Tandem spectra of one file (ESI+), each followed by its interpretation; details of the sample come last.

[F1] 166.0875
(130.8656,0.05)
(130.0623,0.10)
(120.0807,1.00)
(107.0477,0.12) "C7H7O+ (C2H5NO lost)"
(102.9647,0.13)
(84.9584,0.46)
Call: [M+H]+ of C9H11NO2; best candidate, uncertain: Phenylalanine, NC(Cc1ccccc1)C(=O)O. Confidence 0.64. Eluted at 5.4 min.
Chance of each structure for C9H11NO2 [M+H]+: Phenylalanine, NC(Cc1ccccc1)C(=O)O: 0.64; something else: 0.36

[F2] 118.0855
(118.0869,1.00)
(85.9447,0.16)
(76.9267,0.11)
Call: Best ion formula, uncertain: C5H12NO2+. A better scan would help confirm this. Eluted at 5.4 min.

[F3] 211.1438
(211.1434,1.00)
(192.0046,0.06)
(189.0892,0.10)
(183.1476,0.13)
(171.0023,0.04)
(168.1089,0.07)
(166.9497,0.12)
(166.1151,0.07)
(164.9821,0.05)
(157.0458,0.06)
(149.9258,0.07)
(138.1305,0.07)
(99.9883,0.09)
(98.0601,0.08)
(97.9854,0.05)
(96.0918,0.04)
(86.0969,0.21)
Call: Ion C11H19N2O2+, likely [M+H]+ of C11H18N2O2; structure open. Eluted at 5.7 min.

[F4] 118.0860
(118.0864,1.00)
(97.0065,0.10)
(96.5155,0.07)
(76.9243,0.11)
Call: The ion is C5H12NO2+. A better scan would help confirm this. Eluted at 6.0 min.

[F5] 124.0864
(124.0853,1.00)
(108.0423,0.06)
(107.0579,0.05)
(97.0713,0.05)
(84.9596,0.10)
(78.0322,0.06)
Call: Ion C6H10N3+, likely [M+H]+ of C6H9N3; structure open. Eluted at 6.4 min.

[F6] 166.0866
(150.0633,0.05)
(149.9412,0.08)
(136.0892,0.19)
(125.0771,0.08)
(124.0868,0.10)
(121.0865,0.12)
(120.0800,1.00)
(120.0572,0.17) "C8H8O+•"
(120.0335,0.13)
(107.0499,0.13) "C7H7O+ (C2H5NO lost)"
(83.0589,0.16)
Call: [M+H]+ of C9H11NO2; best candidate, uncertain: Phenylalanine, NC(Cc1ccccc1)C(=O)O. Confidence 0.52. Eluted at 7.0 min.
Chance of each structure for C9H11NO2 [M+H]+: Phenylalanine, NC(Cc1ccccc1)C(=O)O: 0.52; something else: 0.48

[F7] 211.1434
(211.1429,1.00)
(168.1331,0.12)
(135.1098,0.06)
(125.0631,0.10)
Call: Best ion formula, uncertain: C11H19N2O2+. Eluted at 7.3 min.

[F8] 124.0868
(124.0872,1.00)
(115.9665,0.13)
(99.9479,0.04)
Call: The ion is C6H10N3+. A better scan would help confirm this. Eluted at 7.3 min.

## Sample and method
Species named by the depositors: Homo sapiens
MS platform: maXis
Preparation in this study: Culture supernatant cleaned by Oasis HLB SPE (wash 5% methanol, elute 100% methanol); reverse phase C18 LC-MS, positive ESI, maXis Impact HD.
Extract: SPE, 100% methanol elution
Material: culture supernatant
Setting: aerobic
Medium: brain heart infusion broth
Method: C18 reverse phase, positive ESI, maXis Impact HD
Strain: Lactobacillus crispatus JV-V01
Title: HMP cultures full set
MassIVE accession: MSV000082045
